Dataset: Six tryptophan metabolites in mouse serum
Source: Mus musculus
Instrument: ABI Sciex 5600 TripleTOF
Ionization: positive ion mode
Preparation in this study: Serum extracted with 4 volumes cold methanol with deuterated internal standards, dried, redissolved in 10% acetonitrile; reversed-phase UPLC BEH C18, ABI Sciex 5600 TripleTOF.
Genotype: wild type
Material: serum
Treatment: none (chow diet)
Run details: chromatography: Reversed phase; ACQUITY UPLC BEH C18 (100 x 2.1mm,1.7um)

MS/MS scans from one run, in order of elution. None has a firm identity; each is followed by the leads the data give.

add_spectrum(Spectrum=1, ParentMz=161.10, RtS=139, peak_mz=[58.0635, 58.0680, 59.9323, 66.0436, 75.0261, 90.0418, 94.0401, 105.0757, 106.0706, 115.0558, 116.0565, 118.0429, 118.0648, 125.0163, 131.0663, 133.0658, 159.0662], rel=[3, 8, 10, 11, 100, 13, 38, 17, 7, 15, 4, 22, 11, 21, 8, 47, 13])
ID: Likely inorganic or metal-containing ion. A better scan would help confirm this. Estimated probability 0.78.

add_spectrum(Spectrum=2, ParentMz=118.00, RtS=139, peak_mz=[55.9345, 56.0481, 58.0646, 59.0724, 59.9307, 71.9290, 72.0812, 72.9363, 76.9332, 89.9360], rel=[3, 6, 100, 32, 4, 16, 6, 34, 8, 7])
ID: Likely inorganic or metal-containing ion. A better scan would help confirm this. Estimated probability 0.78.

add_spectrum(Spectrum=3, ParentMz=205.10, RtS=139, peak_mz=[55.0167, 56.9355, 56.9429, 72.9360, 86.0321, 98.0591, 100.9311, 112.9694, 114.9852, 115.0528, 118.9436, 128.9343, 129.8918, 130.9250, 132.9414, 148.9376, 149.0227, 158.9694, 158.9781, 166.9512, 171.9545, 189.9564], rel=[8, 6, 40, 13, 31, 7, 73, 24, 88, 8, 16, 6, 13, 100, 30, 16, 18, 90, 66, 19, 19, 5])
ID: Likely inorganic or metal-containing ion. Estimated probability 0.80. The spectrum may be mixed.

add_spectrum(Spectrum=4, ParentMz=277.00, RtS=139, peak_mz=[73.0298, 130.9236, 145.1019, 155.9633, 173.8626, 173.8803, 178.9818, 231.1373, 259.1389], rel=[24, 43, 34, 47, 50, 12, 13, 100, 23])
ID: Likely inorganic or metal-containing ion. A better scan would help confirm this. Estimated probability 0.78. The spectrum may be mixed.

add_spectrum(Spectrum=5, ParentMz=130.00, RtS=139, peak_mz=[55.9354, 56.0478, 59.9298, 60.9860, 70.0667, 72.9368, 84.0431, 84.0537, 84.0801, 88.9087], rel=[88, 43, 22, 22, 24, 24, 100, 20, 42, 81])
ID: Likely inorganic or metal-containing ion. Estimated probability 0.80.

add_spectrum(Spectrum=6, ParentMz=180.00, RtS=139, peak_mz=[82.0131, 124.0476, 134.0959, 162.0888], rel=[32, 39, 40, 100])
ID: Likely inorganic or metal-containing ion. A better scan would help confirm this. Estimated probability 0.78.

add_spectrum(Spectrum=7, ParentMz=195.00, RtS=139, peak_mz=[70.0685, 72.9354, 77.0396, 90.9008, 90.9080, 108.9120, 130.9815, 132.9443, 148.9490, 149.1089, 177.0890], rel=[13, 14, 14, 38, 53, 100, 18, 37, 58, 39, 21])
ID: Likely inorganic or metal-containing ion. Estimated probability 0.80.

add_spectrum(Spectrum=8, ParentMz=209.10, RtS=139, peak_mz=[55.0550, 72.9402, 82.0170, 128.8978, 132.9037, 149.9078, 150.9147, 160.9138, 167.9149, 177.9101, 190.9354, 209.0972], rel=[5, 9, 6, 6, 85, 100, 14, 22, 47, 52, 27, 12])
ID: Likely inorganic or metal-containing ion. Estimated probability 0.80.

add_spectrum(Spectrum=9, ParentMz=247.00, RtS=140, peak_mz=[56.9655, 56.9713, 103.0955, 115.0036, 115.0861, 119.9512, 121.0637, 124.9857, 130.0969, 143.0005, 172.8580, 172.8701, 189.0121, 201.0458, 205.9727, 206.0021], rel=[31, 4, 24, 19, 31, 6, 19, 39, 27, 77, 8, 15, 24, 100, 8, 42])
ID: Likely inorganic or metal-containing ion. A better scan would help confirm this. Estimated probability 0.78.

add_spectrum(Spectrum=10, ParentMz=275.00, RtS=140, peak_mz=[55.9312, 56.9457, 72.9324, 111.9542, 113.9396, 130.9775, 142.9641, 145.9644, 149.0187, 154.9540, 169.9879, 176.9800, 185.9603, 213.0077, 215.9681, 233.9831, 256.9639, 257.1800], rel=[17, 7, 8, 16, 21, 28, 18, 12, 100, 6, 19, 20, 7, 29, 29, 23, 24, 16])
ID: Likely inorganic or metal-containing ion. A better scan would help confirm this. Estimated probability 0.78.

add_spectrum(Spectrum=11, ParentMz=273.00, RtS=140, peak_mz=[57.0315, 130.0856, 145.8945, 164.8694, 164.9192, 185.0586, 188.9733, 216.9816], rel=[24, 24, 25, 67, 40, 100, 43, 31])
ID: Likely inorganic or metal-containing ion. A better scan would help confirm this. Estimated probability 0.78.

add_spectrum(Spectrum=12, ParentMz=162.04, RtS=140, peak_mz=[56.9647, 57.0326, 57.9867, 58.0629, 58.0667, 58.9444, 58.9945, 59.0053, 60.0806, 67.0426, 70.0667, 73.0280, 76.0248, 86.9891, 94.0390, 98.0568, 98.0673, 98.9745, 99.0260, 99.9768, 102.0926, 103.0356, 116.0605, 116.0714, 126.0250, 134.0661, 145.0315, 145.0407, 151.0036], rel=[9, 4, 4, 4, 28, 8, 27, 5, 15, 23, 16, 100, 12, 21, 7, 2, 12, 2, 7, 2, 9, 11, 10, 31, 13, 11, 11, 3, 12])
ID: Fragments with one fitting formula: 73.0280 C3H5O2+. Formula: undetermined. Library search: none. The spectrum may be mixed.

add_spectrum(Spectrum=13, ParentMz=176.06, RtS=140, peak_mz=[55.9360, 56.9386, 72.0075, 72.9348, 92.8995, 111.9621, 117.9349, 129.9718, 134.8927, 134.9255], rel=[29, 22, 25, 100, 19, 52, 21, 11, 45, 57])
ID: Likely inorganic or metal-containing ion. Estimated probability 0.80.

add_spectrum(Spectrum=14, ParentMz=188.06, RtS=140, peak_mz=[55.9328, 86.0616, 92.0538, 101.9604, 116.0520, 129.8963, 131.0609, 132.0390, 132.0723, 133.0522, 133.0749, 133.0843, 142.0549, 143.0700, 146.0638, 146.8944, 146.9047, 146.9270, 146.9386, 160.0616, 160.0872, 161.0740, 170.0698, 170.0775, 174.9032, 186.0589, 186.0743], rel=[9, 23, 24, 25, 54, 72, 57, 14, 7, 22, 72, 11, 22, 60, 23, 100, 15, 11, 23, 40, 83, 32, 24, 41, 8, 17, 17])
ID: Likely inorganic or metal-containing ion. A better scan would help confirm this. Estimated probability 0.78.

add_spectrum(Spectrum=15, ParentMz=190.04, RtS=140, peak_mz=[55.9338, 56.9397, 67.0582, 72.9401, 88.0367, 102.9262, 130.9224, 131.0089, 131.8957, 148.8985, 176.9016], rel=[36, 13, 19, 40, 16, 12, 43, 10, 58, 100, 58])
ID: Likely inorganic or metal-containing ion. Estimated probability 0.80.

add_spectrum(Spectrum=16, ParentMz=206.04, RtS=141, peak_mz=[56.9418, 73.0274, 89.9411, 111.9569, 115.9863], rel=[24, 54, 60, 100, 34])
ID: Likely inorganic or metal-containing ion. A better scan would help confirm this. Estimated probability 0.78.
